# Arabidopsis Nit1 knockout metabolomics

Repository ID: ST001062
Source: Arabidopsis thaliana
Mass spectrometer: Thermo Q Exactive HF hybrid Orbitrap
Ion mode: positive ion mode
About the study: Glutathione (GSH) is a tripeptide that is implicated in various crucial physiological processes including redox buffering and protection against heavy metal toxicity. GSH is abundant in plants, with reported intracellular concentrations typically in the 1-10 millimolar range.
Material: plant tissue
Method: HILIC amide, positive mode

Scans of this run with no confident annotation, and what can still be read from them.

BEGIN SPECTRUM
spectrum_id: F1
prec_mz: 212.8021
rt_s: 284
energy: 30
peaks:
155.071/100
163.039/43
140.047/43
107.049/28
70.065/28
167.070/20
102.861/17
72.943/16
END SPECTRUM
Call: Formula: undetermined. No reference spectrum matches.

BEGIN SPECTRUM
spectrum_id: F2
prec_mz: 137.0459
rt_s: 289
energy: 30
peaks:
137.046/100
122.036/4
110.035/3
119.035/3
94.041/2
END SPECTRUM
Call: C5H5N4O+; most likely C5H4N4O as [M+H]+. No structure assigned. Estimated probability 0.95.
Ranked candidates for C5H4N4O [M+H]+: Hypoxanthine, Oc1ncnc2nc[nH]c12, p=36% | Allopurinol, Oc1ncnc2n[nH]cc12, p=6% | other, p=58%
Fragment ions: m/z 137.046 C5H5N4O+ precursor | m/z 119.035 C5H3N4+ | m/z 110.035 C4H4N3O+ | m/z 94.041 C4H4N3+

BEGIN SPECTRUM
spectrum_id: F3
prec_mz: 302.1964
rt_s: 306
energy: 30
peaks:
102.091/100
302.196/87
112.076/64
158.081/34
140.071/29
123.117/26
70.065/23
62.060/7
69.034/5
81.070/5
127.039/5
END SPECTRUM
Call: Best ion formula, uncertain: C15H28NO5+. Estimated probability 0.81. The spectrum may be mixed.
Fragment ions: m/z 302.196 C15H28NO5+ precursor | m/z 158.081 C7H12NO3+ | m/z 140.071 C7H10NO2+ | m/z 127.039 C6H7O3+ | m/z 123.117 C9H15+ | m/z 112.076 C6H10NO+ | m/z 102.091 C5H12NO+ | m/z 81.070 C6H9+ | m/z 70.065 C4H8N+ | m/z 69.034 C4H5O+ | m/z 62.060 C2H8NO+
